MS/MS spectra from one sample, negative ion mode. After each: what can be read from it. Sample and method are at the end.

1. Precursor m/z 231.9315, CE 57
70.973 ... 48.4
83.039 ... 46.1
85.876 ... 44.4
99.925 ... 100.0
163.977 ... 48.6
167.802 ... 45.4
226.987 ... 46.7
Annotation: Reads as inorganic or metal-containing ion. Eluted at 3.1 min.

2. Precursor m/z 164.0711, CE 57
72.008 ... 33.3 [C2H2NO2- (C7H8 lost)]
84.002 ... 9.2
147.044 ... 100.0 [C9H7O2- (NH3 lost)]
164.071 ... 68.3 [C9H10NO2- precursor]
Annotation: Likely Phenylalanine, NC(Cc1ccccc1)C(=O)O (C9H11NO2, [M-H]-). Eluted at 3.2 min.
Candidates for C9H11NO2 [M-H]-, with the chance of each: Phenylalanine, NC(Cc1ccccc1)C(=O)O: 86% | something else: 14%

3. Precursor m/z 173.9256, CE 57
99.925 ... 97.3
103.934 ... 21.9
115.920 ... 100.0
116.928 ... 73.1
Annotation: Reads as metal adduct ion. Eluted at 3.1 min.

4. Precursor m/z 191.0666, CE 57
57.034 ... 5.8 [C3H5O-]
85.029 ... 25.1 [C4H5O2-]
87.008 ... 43.5 [C3H3O3-]
111.008 ... 100.0 [C5H3O3- (CH8N2O2 lost)]
129.018 ... 6.6 [C5H5O4- (CH6N2O lost)]
Annotation: Best ion formula, uncertain: C6H11N2O5-. The spectrum may be mixed. Eluted at 3.1 min.

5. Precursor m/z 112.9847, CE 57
68.995 ... 100.0 [CF3- (CO2 lost)]
79.956 ... 5.3
Annotation: Likely Trifluoroacetic acid, O=C(O)C(F)(F)F (C2HF3O2, [M-H]-). Class: Carboxylic acids and derivatives. Eluted at 3.1 min.
Candidates for C2HF3O2 [M-H]-, with the chance of each: Trifluoroacetic acid, O=C(O)C(F)(F)F: 81% | something else: 19%

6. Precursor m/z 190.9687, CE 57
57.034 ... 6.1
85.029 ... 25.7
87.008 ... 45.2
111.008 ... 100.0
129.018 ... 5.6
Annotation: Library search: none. No formula scored well. The spectrum may be mixed. Eluted at 3.1 min.

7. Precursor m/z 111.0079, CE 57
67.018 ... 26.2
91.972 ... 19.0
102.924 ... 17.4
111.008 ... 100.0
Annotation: Ion C5H3O3-, likely [M-H]- of C5H4O3; structure open. Eluted at 3.1 min.

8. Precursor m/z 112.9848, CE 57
68.995 ... 100.0 [CF3- (CO2 lost)]
79.956 ... 7.5
Annotation: Likely Trifluoroacetic acid, O=C(O)C(F)(F)F (C2HF3O2, [M-H]-). Eluted at 3.0 min.
Candidates for C2HF3O2 [M-H]-, with the chance of each: Trifluoroacetic acid, O=C(O)C(F)(F)F: 81% | something else: 19%

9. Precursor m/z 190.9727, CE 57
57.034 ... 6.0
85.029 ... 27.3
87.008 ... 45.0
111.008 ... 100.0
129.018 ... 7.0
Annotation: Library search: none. Tentative formulas, best first: C5H4O6P-, score 0.13. The spectrum may be mixed. Eluted at 3.1 min.

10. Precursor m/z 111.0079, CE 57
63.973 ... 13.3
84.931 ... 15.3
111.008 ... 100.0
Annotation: The ion is C5H3O3-. A better scan would help confirm this. Eluted at 3.1 min.

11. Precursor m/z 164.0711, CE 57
72.008 ... 46.3 [C2H2NO2- (C7H8 lost)]
99.924 ... 10.1
122.930 ... 12.1
147.044 ... 100.0 [C9H7O2- (NH3 lost)]
164.071 ... 84.3 [C9H10NO2- precursor]
Annotation: Tentatively Phenylalanine, NC(Cc1ccccc1)C(=O)O or a related isomer (C9H11NO2, [M-H]-). Eluted at 3.1 min.
Candidates for C9H11NO2 [M-H]-, with the chance of each: Phenylalanine, NC(Cc1ccccc1)C(=O)O: 41% | something else: 59%

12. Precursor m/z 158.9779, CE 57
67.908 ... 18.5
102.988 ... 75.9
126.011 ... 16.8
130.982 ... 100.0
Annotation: Probably not a sample metabolite as such: magnesium adduct ion, MgC3H3O6-. A better scan would help confirm this. Eluted at 3.2 min.

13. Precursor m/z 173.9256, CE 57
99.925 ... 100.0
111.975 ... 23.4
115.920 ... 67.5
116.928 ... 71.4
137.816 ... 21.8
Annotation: Reads as metal adduct ion. Eluted at 3.2 min.

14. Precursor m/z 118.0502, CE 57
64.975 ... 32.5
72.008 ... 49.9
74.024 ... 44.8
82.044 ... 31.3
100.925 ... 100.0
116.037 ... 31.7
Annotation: The ion is C4H8NO3-. Eluted at 3.1 min.

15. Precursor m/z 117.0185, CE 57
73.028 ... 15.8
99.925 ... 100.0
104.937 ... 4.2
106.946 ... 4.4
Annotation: Best ion formula, uncertain: C4H5O4-. The spectrum may be mixed. Eluted at 3.1 min.

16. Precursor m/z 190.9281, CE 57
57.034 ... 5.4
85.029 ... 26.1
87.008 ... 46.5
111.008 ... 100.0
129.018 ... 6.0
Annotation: Reads as inorganic or metal-containing ion. A better scan would help confirm this. The spectrum may be mixed. Eluted at 3.1 min.

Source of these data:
Acquired on: Thermo Q Exactive HF hybrid Orbitrap
Study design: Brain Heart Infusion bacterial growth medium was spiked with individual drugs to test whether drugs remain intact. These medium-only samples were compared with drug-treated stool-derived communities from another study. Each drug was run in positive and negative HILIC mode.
Medium: Brain Heart Infusion
Dose: 20 µM
Material: bacterial growth medium
Run type: medium control
Treatment: Tetrahydrozolinehydrochloride
Data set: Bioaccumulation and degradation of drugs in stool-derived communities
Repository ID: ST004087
